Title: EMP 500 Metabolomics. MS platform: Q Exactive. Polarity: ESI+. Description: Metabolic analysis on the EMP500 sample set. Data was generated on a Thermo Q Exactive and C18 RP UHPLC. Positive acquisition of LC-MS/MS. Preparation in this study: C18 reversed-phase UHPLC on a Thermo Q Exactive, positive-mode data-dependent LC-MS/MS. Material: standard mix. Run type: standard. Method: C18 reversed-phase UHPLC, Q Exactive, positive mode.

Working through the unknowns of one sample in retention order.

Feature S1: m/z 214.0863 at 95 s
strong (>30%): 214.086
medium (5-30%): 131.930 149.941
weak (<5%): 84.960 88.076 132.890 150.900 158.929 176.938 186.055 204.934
Reads as inorganic or metal-containing ion.

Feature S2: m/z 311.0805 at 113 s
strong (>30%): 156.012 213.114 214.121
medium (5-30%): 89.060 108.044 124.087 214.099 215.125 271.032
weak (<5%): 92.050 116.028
Ranked ion formulas (unconfirmed): C12H15N4O4S+ 0.79. Top candidate: [M+H]+ of C12H14N4O4S. Assuming C12H15N4O4S+: fragments: 214.099 C12H12N3O+, 213.114 C12H13N4+, 156.012 C6H6NO2S+, 124.087 C6H10N3+, 108.044 C6H6NO+, 89.060 C4H9O2+. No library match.

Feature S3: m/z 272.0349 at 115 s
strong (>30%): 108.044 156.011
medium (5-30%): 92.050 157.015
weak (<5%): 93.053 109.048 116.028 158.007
Best ion formula, uncertain: C12H11NNaO3S+.
Ranked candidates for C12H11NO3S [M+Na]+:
  42% phenyl 4-aminobenzenesulfonate, Nc1ccc(S(=O)(=O)Oc2ccccc2)cc1
  58% other
Fragment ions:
  92.050: C6H6N+
  108.044: C6H6NO+
  156.011: C6H6NO2S+

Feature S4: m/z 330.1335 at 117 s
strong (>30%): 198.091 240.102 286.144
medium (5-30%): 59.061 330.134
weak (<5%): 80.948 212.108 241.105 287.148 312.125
Ion C18H20NO5+, likely [M+H]+ of C18H19NO5; structure open.
Fragment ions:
  198.091: C13H12NO+
  240.102: C15H14NO2+
  286.144: C17H20NO3+
  330.134: precursor

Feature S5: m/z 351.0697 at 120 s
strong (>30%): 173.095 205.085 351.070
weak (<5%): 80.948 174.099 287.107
Ranked ion formulas (unconfirmed): C10H16N4O8P+ 0.26. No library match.

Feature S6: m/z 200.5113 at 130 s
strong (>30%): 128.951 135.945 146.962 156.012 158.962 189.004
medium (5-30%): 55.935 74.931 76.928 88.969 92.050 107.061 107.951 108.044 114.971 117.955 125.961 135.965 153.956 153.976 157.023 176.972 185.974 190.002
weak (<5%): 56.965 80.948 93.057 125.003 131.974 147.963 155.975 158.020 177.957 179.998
Reads as inorganic or metal-containing ion.

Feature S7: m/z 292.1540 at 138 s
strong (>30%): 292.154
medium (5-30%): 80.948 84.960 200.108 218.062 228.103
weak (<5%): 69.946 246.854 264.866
Best ion formula, uncertain: C16H22NO4+. This ion alone may not settle the call.

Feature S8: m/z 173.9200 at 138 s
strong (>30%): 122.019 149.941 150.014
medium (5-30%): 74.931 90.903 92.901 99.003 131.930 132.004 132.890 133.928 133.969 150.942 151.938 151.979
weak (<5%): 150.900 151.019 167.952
Reads as inorganic or metal-containing ion.

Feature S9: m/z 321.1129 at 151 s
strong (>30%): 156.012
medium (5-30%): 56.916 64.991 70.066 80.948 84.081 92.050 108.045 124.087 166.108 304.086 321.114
Ion C13H17N6O2S+, likely [M+H]+ of C13H16N6O2S; structure open.
Ranked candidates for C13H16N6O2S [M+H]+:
  23% Cc1cc(C)nc(NC(N)=NS(=O)(=O)c2ccc(N)cc2)n1 (in silico)
  77% other
Fragment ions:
  70.066: C4H8N+
  84.081: C5H10N+
  92.050: C6H6N+
  108.045: C6H6NO+
  124.087: C6H10N3+
  156.012: C6H6NO2S+
  166.108: C7H12N5+
  304.086: C13H14N5O2S+
  321.114: precursor

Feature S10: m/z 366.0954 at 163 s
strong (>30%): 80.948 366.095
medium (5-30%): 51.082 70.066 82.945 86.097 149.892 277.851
Best ion formula, uncertain: C18H17NNaO6+. This ion alone may not settle the call.

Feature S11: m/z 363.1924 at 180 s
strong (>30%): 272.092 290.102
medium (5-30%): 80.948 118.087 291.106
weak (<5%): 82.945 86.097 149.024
Small ions: 118.087 C5H12NO2+. Ranked ion formulas (unconfirmed): C19H27N2O5+ 0.11. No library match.

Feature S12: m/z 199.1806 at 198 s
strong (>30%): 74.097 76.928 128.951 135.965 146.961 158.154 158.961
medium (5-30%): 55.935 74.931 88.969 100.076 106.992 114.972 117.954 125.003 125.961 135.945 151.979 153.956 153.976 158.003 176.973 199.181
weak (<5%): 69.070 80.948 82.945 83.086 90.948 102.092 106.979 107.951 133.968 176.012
Best ion formula, uncertain: C11H23N2O+. Some main peaks are unassigned, so the spectrum may be mixed.

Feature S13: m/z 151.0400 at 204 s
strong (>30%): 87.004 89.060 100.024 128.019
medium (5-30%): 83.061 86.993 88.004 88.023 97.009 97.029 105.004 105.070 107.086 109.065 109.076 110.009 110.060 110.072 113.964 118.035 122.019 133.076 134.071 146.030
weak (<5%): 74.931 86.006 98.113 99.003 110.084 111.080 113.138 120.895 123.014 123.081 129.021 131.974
Small ions: 97.029 C5H5O2+, 89.060 C4H9O2+. Possible markers: 89.060 (polyethylene glycol unit). Formula: undetermined. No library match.

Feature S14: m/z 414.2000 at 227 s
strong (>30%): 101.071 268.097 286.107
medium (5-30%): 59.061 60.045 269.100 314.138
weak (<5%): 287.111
Small ions: 101.071 C4H9N2O+, 60.045 C2H6NO+, 59.061 C2H7N2+. Formula: undetermined. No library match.

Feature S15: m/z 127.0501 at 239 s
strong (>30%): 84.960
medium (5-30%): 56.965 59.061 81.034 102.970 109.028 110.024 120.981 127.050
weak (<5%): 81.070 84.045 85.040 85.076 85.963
Ion C5H7N2O2+, likely [M+H]+ of C5H6N2O2; structure open. Some main peaks are unassigned, so the spectrum may be mixed.

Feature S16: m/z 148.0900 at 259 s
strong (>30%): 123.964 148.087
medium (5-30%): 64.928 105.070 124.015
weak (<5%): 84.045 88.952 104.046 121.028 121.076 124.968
Reads as inorganic or metal-containing ion.
